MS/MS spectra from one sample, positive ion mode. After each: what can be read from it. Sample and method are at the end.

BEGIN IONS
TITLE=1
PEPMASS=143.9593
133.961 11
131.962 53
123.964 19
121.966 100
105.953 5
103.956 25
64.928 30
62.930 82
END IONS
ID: Likely inorganic or metal-containing ion. Retention 12.0 min.

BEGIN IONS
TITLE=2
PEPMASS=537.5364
537.535 3 C34H69N2O2+ (precursor)
300.309 4
299.307 20 C18H39N2O+
284.285 2
283.283 21
282.280 100 C18H36NO+
281.296 17 C18H37N2+
END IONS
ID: [M+H]+ of C34H68N2O2; a weak lead is N-[2-(hexadecanoylamino)ethyl]hexadecanamide, CCCCCCCCCCCCCCCC(=O)NCCNC(=O)CCCCCCCCCCCCCCC or something close to it. Retention 11.5 min.
Structure candidates for C34H68N2O2 [M+H]+, most likely first: N-[2-(hexadecanoylamino)ethyl]hexadecanamide, CCCCCCCCCCCCCCCC(=O)NCCNC(=O)CCCCCCCCCCCCCCC 0.68; none of these 0.32

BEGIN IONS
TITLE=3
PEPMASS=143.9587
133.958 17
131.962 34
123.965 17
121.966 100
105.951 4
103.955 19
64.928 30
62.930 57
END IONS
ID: Likely inorganic or metal-containing ion. Retention 11.4 min.

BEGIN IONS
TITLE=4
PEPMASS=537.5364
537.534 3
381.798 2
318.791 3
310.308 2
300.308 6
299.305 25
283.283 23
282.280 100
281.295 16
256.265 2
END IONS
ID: Ion formula C34H69N2O2+; adduct and structure open. Retention 11.5 min.

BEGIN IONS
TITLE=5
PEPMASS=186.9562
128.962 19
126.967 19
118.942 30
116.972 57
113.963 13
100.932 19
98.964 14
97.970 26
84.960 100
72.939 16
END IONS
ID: Likely inorganic or metal-containing ion. Retention 12.4 min.

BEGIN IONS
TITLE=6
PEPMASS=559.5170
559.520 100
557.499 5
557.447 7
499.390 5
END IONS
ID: Likely inorganic or metal-containing ion. This scan alone may not settle the call. Retention 11.4 min.

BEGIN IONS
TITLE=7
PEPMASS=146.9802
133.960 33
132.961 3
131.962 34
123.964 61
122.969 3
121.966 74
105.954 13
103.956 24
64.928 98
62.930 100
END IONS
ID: Likely inorganic or metal-containing ion. Retention 12.2 min.

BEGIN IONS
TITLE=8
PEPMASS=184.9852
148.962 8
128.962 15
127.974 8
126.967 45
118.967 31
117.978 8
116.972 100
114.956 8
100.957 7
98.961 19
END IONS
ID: Likely inorganic or metal-containing ion. Retention 12.2 min.

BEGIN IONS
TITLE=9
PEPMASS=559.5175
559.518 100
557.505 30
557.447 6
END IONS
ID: Likely inorganic or metal-containing ion. This scan alone may not settle the call. Retention 11.2 min.

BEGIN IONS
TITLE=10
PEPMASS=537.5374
489.799 7
426.802 5
381.805 7
336.802 12
318.798 8
299.308 19
283.287 20
282.279 100 C18H36NO+
281.294 11 C18H37N2+
80.948 10
END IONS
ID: [M+H]+ of C34H68N2O2; a weak lead is N-[2-(hexadecanoylamino)ethyl]hexadecanamide, CCCCCCCCCCCCCCCC(=O)NCCNC(=O)CCCCCCCCCCCCCCC or something close to it. Class: Fatty Acyls. Retention 11.5 min.
Structure candidates for C34H68N2O2 [M+H]+, most likely first: N-[2-(hexadecanoylamino)ethyl]hexadecanamide, CCCCCCCCCCCCCCCC(=O)NCCNC(=O)CCCCCCCCCCCCCCC 0.65; none of these 0.35

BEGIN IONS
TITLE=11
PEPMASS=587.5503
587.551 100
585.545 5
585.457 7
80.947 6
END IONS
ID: Likely inorganic or metal-containing ion. This scan alone may not settle the call. Retention 11.6 min.

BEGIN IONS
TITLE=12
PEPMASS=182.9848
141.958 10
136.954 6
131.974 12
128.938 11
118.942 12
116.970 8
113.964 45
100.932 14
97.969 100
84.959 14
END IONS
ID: Likely inorganic or metal-containing ion. Retention 12.5 min.

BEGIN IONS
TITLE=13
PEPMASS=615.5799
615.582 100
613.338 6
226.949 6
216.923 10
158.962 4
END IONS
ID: Ion formula C38H76N2NaO2+; adduct and structure open. This ion alone may not settle the call. Retention 12.0 min.

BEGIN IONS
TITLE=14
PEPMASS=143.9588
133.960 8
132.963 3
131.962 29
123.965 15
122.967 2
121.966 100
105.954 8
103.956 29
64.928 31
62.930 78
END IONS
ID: Likely inorganic or metal-containing ion. Retention 11.9 min.

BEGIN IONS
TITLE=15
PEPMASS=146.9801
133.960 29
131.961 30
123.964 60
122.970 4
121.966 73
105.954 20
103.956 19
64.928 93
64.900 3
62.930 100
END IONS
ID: Likely inorganic or metal-containing ion. Retention 12.1 min.

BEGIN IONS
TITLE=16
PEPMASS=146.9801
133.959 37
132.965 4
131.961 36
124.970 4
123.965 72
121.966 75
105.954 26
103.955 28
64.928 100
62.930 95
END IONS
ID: Likely inorganic or metal-containing ion. Retention 12.1 min.

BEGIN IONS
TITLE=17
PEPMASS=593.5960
593.602 10 C38H77N2O2+ (precursor)
328.341 9
327.336 33 C20H43N2O+
312.321 6
311.313 22
310.310 100 C20H40NO+
309.326 27 C20H41N2+
282.280 4
82.944 5
80.949 4
END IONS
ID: [M+H]+ of C38H76N2O2; probably CCCCCCCCCCCCCCCCCC(=O)NCCNC(=O)CCCCCCCCCCCCCCCCC or a near isomer. Class: Fatty Acyls. Retention 12.1 min.
Structure candidates for C38H76N2O2 [M+H]+, most likely first: CCCCCCCCCCCCCCCCCC(=O)NCCNC(=O)CCCCCCCCCCCCCCCCC 0.75; none of these 0.25

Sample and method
Sample origin: Acinonyx jubatus
Instrument: maXis
Sample: method: C18 UHPLC, maXis Q-TOF, positive mode; extract: 50% methanol; treatment: beef-only diet; material: feces
Dataset: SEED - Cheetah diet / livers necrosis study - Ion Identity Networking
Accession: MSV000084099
